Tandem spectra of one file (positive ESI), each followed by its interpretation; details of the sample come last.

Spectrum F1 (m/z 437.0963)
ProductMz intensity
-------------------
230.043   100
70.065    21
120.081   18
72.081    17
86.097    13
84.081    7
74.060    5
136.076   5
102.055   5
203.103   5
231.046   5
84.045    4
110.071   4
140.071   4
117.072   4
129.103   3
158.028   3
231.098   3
Fragments with one fitting formula: 136.076 C8H10NO+, 120.081 C8H10N+, 86.097 C5H12N+, 84.081 C5H10N+, 74.060 C3H8NO+, 72.081 C4H10N+, 70.065 C4H8N+. Possible markers: 120.081 (phenylalanine immonium), 70.065 (proline immonium). Formula candidates: C15H22N2O11P+, score 0.25. Retention 1.6 min.

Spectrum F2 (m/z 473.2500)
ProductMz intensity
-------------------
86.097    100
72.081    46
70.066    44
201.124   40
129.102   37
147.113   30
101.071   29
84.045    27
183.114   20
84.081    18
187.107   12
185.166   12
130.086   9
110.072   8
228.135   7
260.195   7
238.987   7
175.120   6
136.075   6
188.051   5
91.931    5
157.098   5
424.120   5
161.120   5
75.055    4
Fragments with one fitting formula: 157.098 C7H13N2O2+, 147.113 C6H15N2O2+, 130.086 C6H12NO2+, 129.102 C6H13N2O+, 101.071 C4H9N2O+, 86.097 C5H12N+, 84.081 C5H10N+, 84.045 C4H6NO+, 72.081 C4H10N+, 70.066 C4H8N+. Possible markers: 86.097 (leucine or isoleucine immonium), 84.081 (lysine or pipecolate immonium), 84.045 (glutamate or glutamine fragment). Retention 1.6 min.

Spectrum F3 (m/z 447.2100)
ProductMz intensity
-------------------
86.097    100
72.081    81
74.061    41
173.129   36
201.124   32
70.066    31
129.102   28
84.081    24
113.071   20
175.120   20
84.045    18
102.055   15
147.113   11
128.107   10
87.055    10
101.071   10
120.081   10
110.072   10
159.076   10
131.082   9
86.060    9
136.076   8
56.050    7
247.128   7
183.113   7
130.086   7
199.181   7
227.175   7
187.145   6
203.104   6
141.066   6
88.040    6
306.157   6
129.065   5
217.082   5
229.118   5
Tentative composition C18H31N4O9+. Retention 1.8 min.
Peak assignments: 56.050 C3H6N+; 70.066 C4H8N+; 72.081 C4H10N+; 74.061 C3H8NO+; 84.045 C4H6NO+; 84.081 C5H10N+; 86.060 C4H8NO+; 86.097 C5H12N+; 87.055 C3H7N2O+; 88.040 C3H6NO2+; 101.071 C4H9N2O+; 102.055 C4H8NO2+; 110.072 C5H8N3+; 113.071 C5H9N2O+; 120.081 C8H10N+; 128.107 C7H14NO+; 129.065 C5H9N2O2+; 129.102 C6H13N2O+; 130.086 C6H12NO2+; 131.082 C5H11N2O2+; 136.076 C8H10NO+; 141.066 C6H9N2O2+; 147.113 C6H15N2O2+; 159.076 C6H11N2O3+; 173.129 C8H17N2O2+; 175.120 C6H15N4O2+; 183.113 C9H15N2O2+; 187.145 C9H19N2O2+; 199.181 C11H23N2O+; 201.124 C9H17N2O3+; 203.104 C8H15N2O4+; 217.082 C8H13N2O5+; 227.175 C12H23N2O2+; 229.118 C10H17N2O4+; 247.128 C10H19N2O5+

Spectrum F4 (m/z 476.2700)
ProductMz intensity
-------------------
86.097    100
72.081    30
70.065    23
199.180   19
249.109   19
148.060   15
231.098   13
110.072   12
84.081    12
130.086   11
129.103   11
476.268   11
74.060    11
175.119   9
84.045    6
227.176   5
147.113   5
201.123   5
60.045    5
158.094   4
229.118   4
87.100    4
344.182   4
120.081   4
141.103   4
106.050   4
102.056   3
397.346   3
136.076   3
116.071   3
Fragments with one fitting formula: 147.113 C6H15N2O2+, 129.103 C6H13N2O+, 110.072 C5H8N3+, 86.097 C5H12N+, 84.081 C5H10N+, 84.045 C4H6NO+, 74.060 C3H8NO+, 72.081 C4H10N+, 70.065 C4H8N+. Possible markers: 86.097 (leucine or isoleucine immonium), 70.065 (proline immonium). Retention 1.9 min.

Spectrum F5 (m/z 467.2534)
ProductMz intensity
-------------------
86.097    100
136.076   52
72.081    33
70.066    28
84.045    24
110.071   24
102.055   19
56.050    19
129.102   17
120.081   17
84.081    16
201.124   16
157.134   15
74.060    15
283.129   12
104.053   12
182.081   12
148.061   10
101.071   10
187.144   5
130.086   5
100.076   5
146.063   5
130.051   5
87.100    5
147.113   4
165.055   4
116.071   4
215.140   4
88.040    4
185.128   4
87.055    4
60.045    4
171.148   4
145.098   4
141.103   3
Fragments with one fitting formula: 157.134 C8H17N2O+, 148.061 C5H10NO4+, 136.076 C8H10NO+, 130.086 C6H12NO2+, 120.081 C8H10N+, 110.071 C5H8N3+, 102.055 C4H8NO2+, 101.071 C4H9N2O+, 100.076 C5H10NO+, 86.097 C5H12N+, 84.081 C5H10N+, 84.045 C4H6NO+, 74.060 C3H8NO+, 72.081 C4H10N+, 70.066 C4H8N+, 56.050 C3H6N+. Possible markers: 136.076 (tyrosine immonium), 120.081 (phenylalanine immonium), 110.071 (histidine immonium). Formula candidates: C27H35N2O5+, score 0.26. Retention 2.0 min.

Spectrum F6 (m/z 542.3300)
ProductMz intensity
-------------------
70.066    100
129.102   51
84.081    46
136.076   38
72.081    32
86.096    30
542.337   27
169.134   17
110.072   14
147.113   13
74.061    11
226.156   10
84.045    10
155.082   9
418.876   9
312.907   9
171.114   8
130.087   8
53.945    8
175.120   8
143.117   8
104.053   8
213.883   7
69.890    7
Tentative composition C24H44N7O7+. Another ion of the same compound would help confirm this. Retention 2.0 min.
Peak assignments: 70.066 C4H8N+; 72.081 C4H10N+; 74.061 C3H8NO+; 84.045 C4H6NO+; 84.081 C5H10N+; 86.096 C5H12N+; 110.072 C5H8N3+; 129.102 C6H13N2O+; 130.087 C6H12NO2+; 136.076 C8H10NO+; 143.117 C7H15N2O+; 147.113 C6H15N2O2+; 155.082 C7H11N2O2+; 169.134 C9H17N2O+; 171.114 C8H15N2O2+; 175.120 C6H15N4O2+; 226.156 C11H20N3O2+

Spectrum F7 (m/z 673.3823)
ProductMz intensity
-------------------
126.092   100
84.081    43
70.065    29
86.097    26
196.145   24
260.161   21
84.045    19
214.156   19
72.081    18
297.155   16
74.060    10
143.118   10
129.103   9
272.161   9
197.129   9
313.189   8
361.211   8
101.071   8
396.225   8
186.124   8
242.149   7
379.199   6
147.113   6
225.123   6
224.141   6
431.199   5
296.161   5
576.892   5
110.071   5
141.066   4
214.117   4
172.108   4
Fragments with one fitting formula: 147.113 C6H15N2O2+, 143.118 C7H15N2O+, 129.103 C6H13N2O+, 126.092 C7H12NO+, 110.071 C5H8N3+, 101.071 C4H9N2O+, 86.097 C5H12N+, 84.081 C5H10N+, 84.045 C4H6NO+, 74.060 C3H8NO+, 72.081 C4H10N+, 70.065 C4H8N+. Possible markers: 86.097 (leucine or isoleucine immonium), 84.081 (lysine or pipecolate immonium), 84.045 (glutamate or glutamine fragment). Retention 2.0 min.

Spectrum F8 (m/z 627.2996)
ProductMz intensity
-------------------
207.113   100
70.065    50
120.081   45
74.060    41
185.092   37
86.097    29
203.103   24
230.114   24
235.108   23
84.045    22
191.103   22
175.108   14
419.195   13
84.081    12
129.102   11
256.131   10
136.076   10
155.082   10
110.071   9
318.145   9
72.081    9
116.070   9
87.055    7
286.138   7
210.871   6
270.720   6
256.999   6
Fragments with one fitting formula: 155.082 C7H11N2O2+, 136.076 C8H10NO+, 129.102 C6H13N2O+, 120.081 C8H10N+, 116.070 C5H10NO2+, 110.071 C5H8N3+, 87.055 C3H7N2O+, 86.097 C5H12N+, 84.081 C5H10N+, 84.045 C4H6NO+, 74.060 C3H8NO+, 72.081 C4H10N+, 70.065 C4H8N+. Possible markers: 120.081 (phenylalanine immonium), 86.097 (leucine or isoleucine immonium), 84.045 (glutamate or glutamine fragment). Retention 2.1 min.

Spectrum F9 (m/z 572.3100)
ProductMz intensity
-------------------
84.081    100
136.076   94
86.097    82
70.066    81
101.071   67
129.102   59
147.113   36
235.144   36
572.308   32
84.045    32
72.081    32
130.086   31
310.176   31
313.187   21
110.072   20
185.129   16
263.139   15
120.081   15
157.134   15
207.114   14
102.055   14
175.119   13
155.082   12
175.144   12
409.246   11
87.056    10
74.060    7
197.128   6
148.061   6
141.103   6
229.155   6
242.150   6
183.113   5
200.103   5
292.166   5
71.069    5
Fragments with one fitting formula: 157.134 C8H17N2O+, 155.082 C7H11N2O2+, 148.061 C5H10NO4+, 147.113 C6H15N2O2+, 141.103 C7H13N2O+, 136.076 C8H10NO+, 130.086 C6H12NO2+, 129.102 C6H13N2O+, 120.081 C8H10N+, 102.055 C4H8NO2+, 101.071 C4H9N2O+, 87.056 C3H7N2O+, 86.097 C5H12N+, 84.081 C5H10N+, 84.045 C4H6NO+, 74.060 C3H8NO+, 72.081 C4H10N+, 70.066 C4H8N+. Possible markers: 136.076 (tyrosine immonium), 120.081 (phenylalanine immonium), 86.097 (leucine or isoleucine immonium). Retention 2.2 min.

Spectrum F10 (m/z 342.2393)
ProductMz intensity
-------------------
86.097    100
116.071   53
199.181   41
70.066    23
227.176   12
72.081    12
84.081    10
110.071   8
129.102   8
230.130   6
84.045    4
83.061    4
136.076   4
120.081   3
Tentatively Ile-Ile-Pro, CCC(C)C(N)C(=O)NC(C(=O)N1CCCC1C(=O)O)C(C)CC or a related isomer (C17H31N3O4, [M+H]+). Retention 2.3 min.
Possible structures for C17H31N3O4 [M+H]+ (probability): Ile-Ile-Pro, CCC(C)C(N)C(=O)NC(C(=O)N1CCCC1C(=O)O)C(C)CC (25%); Ile-Leu-Pro, CCC(C)C(N)C(=O)NC(CC(C)C)C(=O)N1CCCC1C(=O)O (8%); Leu-Ile-Pro, CCC(C)C(NC(=O)C(N)CC(C)C)C(=O)N1CCCC1C(=O)O (5%); Leu-Leu-Pro, CC(C)CC(N)C(=O)NC(CC(C)C)C(=O)N1CCCC1C(=O)O (5%); something else (57%)
Peak assignments: 70.066 C4H8N+; 72.081 C4H10N+; 84.045 C4H6NO+; 84.081 C5H10N+; 86.097 C5H12N+; 110.071 C5H8N3+; 116.071 C5H10NO2+; 129.102 C6H13N2O+; 199.181 C11H23N2O+; 227.176 C12H23N2O2+

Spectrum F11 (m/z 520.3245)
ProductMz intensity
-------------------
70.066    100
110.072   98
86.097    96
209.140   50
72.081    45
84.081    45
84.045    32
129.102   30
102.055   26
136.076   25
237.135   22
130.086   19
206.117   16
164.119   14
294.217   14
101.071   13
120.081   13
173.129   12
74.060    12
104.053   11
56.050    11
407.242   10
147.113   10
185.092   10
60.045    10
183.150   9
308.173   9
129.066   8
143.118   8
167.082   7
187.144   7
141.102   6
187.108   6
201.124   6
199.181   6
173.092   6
C25H42N7O5+; most likely C25H41N7O5 as [M+H]+. No structure assigned. Retention 2.4 min.
Peak assignments: 56.050 C3H6N+; 60.045 C2H6NO+; 70.066 C4H8N+; 72.081 C4H10N+; 74.060 C3H8NO+; 84.045 C4H6NO+; 84.081 C5H10N+; 86.097 C5H12N+; 101.071 C4H9N2O+; 102.055 C4H8NO2+; 110.072 C5H8N3+; 120.081 C8H10N+; 129.066 C5H9N2O2+; 129.102 C6H13N2O+; 130.086 C6H12NO2+; 136.076 C8H10NO+; 141.102 C7H13N2O+; 143.118 C7H15N2O+; 147.113 C6H15N2O2+; 164.119 C9H14N3+; 167.082 C8H11N2O2+; 173.092 C7H13N2O3+; 173.129 C8H17N2O2+; 183.150 C10H19N2O+; 185.092 C8H13N2O3+; 187.108 C8H15N2O3+; 187.144 C9H19N2O2+; 199.181 C11H23N2O+; 201.124 C9H17N2O3+; 206.117 C10H14N4O+•; 209.140 C10H17N4O+; 237.135 C11H17N4O2+; 294.217 C16H28N3O2+; 308.173 C14H22N5O3+

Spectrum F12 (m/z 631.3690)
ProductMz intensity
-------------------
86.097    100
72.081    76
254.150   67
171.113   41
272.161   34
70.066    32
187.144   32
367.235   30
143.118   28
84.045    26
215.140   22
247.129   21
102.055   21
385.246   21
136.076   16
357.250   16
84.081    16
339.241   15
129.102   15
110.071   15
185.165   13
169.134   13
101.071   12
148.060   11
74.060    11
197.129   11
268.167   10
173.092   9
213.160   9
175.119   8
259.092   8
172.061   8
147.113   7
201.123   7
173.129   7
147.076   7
Tentative composition C28H51N6O10+. Retention 2.5 min.
Peak assignments: 70.066 C4H8N+; 72.081 C4H10N+; 74.060 C3H8NO+; 84.045 C4H6NO+; 84.081 C5H10N+; 86.097 C5H12N+; 101.071 C4H9N2O+; 102.055 C4H8NO2+; 110.071 C5H8N3+; 129.102 C6H13N2O+; 136.076 C8H10NO+; 143.118 C7H15N2O+; 147.076 C5H11N2O3+; 147.113 C6H15N2O2+; 148.060 C5H10NO4+; 169.134 C9H17N2O+; 171.113 C8H15N2O2+; 172.061 C7H10NO4+; 173.092 C7H13N2O3+; 173.129 C8H17N2O2+; 175.119 C6H15N4O2+; 185.165 C10H21N2O+; 187.144 C9H19N2O2+; 197.129 C10H17N2O2+; 201.123 C9H17N2O3+; 213.160 C11H21N2O2+; 215.140 C10H19N2O3+; 247.129 C10H19N2O5+; 254.150 C12H20N3O3+; 259.092 C10H15N2O6+; 268.167 C13H22N3O3+; 272.161 C12H22N3O4+; 357.250 C17H33N4O4+; 367.235 C18H31N4O4+; 385.246 C18H33N4O5+

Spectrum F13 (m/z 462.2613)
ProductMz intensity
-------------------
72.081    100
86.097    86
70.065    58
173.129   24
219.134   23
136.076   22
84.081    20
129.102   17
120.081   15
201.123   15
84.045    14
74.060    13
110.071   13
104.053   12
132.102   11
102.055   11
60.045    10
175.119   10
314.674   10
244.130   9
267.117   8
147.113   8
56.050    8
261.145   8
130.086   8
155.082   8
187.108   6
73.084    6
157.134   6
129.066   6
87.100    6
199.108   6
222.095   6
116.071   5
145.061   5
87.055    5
Fragments with one fitting formula: 173.129 C8H17N2O2+, 157.134 C8H17N2O+, 155.082 C7H11N2O2+, 147.113 C6H15N2O2+, 136.076 C8H10NO+, 132.102 C6H14NO2+, 130.086 C6H12NO2+, 129.102 C6H13N2O+, 129.066 C5H9N2O2+, 120.081 C8H10N+, 116.071 C5H10NO2+, 110.071 C5H8N3+, 102.055 C4H8NO2+, 86.097 C5H12N+, 84.081 C5H10N+, 84.045 C4H6NO+, 74.060 C3H8NO+, 72.081 C4H10N+, 70.065 C4H8N+, 60.045 C2H6NO+, 56.050 C3H6N+. Possible markers: 136.076 (tyrosine immonium), 120.081 (phenylalanine immonium), 86.097 (leucine or isoleucine immonium). Retention 2.5 min.

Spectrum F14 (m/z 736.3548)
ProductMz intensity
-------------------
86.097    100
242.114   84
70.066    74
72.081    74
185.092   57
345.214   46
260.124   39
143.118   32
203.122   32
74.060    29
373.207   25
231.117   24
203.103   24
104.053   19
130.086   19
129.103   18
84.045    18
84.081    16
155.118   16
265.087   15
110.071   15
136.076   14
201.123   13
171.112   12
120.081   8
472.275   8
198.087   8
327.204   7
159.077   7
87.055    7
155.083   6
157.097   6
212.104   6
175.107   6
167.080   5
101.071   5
Fragments with one fitting formula: 159.077 C6H11N2O3+, 157.097 C7H13N2O2+, 155.118 C8H15N2O+, 143.118 C7H15N2O+, 136.076 C8H10NO+, 130.086 C6H12NO2+, 129.103 C6H13N2O+, 120.081 C8H10N+, 110.071 C5H8N3+, 101.071 C4H9N2O+, 87.055 C3H7N2O+, 86.097 C5H12N+, 84.081 C5H10N+, 84.045 C4H6NO+, 74.060 C3H8NO+, 72.081 C4H10N+, 70.066 C4H8N+. Possible markers: 86.097 (leucine or isoleucine immonium), 84.081 (lysine or pipecolate immonium), 84.045 (glutamate or glutamine fragment). Retention 2.6 min.

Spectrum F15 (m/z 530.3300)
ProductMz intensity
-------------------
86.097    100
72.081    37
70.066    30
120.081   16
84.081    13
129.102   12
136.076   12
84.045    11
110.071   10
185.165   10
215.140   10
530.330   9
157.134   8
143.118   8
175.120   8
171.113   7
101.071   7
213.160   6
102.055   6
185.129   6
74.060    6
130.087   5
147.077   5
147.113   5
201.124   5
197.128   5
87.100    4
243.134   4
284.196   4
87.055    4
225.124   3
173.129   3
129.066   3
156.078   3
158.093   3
Tentative composition C23H44N7O7+. Retention 2.7 min.
Peak assignments: 70.066 C4H8N+; 72.081 C4H10N+; 74.060 C3H8NO+; 84.045 C4H6NO+; 84.081 C5H10N+; 86.097 C5H12N+; 101.071 C4H9N2O+; 102.055 C4H8NO2+; 110.071 C5H8N3+; 120.081 C8H10N+; 129.102 C6H13N2O+; 130.087 C6H12NO2+; 136.076 C8H10NO+; 143.118 C7H15N2O+; 147.077 C5H11N2O3+; 147.113 C6H15N2O2+; 157.134 C8H17N2O+; 171.113 C8H15N2O2+; 175.120 C6H15N4O2+; 185.129 C9H17N2O2+; 185.165 C10H21N2O+; 197.128 C10H17N2O2+; 201.124 C9H17N2O3+; 213.160 C11H21N2O2+; 215.140 C10H19N2O3+; 243.134 C11H19N2O4+; 530.330 C23H44N7O7+ precursor

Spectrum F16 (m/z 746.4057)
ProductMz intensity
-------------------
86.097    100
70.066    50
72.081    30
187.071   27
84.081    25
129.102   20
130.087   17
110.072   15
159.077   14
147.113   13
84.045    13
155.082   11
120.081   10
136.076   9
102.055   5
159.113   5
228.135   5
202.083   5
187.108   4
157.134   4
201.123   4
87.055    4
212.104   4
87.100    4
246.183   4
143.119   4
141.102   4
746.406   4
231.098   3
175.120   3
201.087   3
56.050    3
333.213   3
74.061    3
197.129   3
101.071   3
Tentative composition C31H56N9O12+. Retention 2.8 min.
Peak assignments: 70.066 C4H8N+; 72.081 C4H10N+; 84.045 C4H6NO+; 84.081 C5H10N+; 86.097 C5H12N+; 87.055 C3H7N2O+; 102.055 C4H8NO2+; 110.072 C5H8N3+; 120.081 C8H10N+; 129.102 C6H13N2O+; 130.087 C6H12NO2+; 136.076 C8H10NO+; 147.113 C6H15N2O2+; 155.082 C7H11N2O2+; 157.134 C8H17N2O+; 159.077 C6H11N2O3+; 159.113 C7H15N2O2+; 187.071 C7H11N2O4+; 187.108 C8H15N2O3+; 201.123 C9H17N2O3+; 228.135 C10H18N3O3+; 746.406 C31H56N9O12+ precursor

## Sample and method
Sample origin: Mus musculus
Acquired on: Q Exactive
Preparation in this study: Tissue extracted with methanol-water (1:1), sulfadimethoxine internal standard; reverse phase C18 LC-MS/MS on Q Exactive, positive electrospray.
Material: caecum
Method: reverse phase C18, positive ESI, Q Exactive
Extract: methanol-water (1:1)
Project: ABX 3D Mouse Plates 1-16
Keywords: 3DMouse
